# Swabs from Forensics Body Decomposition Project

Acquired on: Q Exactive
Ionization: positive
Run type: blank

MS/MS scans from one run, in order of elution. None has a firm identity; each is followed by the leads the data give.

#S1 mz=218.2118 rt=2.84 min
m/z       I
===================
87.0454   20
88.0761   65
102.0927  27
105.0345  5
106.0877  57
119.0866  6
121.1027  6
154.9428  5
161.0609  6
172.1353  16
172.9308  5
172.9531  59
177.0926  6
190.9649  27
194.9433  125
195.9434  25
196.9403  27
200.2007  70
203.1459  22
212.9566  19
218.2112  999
Composition C12H28NO2+; not identified further.

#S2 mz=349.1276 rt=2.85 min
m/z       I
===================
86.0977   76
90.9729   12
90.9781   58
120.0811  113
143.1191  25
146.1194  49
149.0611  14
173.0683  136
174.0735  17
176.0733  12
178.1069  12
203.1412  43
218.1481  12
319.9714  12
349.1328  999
Low-mass fragments fit 143.1191 C7H15N2O+, 120.0811 C8H10N+, 86.0977 C5H12N+. Commonly read as 120.0811 (phenylalanine immonium), 86.0977 (leucine or isoleucine immonium), though other structures fit.

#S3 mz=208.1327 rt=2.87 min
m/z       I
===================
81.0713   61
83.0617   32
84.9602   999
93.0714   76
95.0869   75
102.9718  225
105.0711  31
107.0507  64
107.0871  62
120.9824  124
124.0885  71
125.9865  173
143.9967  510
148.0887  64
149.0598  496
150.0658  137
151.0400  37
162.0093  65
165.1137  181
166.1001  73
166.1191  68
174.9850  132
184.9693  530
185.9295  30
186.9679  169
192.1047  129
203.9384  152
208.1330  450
Peaks explained: 149.0598 C9H9O2+, 107.0507 C7H7O+, 95.0869 C7H11+, 93.0714 C7H9+. Best ion formula, uncertain: C12H18NO2+. Much of the strong signal is not assigned to this ion.

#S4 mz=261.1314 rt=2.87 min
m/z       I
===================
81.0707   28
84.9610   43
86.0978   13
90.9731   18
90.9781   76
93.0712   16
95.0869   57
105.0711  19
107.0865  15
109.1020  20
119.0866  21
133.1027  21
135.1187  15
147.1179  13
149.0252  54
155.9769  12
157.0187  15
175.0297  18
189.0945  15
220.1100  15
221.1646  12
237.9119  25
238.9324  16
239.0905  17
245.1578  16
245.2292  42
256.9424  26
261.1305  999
Low-mass fragments fit 133.1027 C10H13+, 119.0866 C9H11+, 109.1020 C8H13+, 95.0869 C7H11+, 81.0707 C6H9+.

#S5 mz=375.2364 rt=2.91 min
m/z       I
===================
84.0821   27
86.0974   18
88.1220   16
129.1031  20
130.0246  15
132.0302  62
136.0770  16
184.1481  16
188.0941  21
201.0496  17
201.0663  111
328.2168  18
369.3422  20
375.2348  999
Low-mass fragments fit 136.0770 C8H10NO+, 86.0974 C5H12N+, 84.0821 C5H10N+. Commonly read as 86.0974 (leucine or isoleucine immonium), 84.0821 (lysine or pipecolate immonium), though other structures fit.

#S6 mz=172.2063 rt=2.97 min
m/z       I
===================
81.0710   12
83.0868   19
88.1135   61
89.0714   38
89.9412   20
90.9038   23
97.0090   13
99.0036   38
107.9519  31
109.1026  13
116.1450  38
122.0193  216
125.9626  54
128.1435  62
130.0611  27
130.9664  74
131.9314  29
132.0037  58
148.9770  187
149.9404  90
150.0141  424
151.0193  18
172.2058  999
Best ion formula, uncertain: C11H26N+.

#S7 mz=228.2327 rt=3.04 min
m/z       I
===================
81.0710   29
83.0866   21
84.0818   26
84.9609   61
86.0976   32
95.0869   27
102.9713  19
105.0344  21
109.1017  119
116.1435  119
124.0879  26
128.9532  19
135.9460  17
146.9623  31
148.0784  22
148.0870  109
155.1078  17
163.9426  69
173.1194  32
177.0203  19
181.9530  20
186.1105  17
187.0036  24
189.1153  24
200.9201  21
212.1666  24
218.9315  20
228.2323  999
Fragment formulas: 116.1435 C7H18N+, 109.1017 C8H13+, 86.0976 C5H12N+. Best ion formula, uncertain: C14H30NO+.

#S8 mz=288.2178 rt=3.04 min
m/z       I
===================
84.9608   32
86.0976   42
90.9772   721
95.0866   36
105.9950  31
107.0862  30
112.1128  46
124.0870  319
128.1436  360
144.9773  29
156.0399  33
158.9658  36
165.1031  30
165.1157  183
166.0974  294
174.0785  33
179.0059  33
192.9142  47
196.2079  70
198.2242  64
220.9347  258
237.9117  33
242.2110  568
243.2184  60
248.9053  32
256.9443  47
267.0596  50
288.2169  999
Best ion formula, uncertain: C15H30NO4+. The call may need more than this one scan.
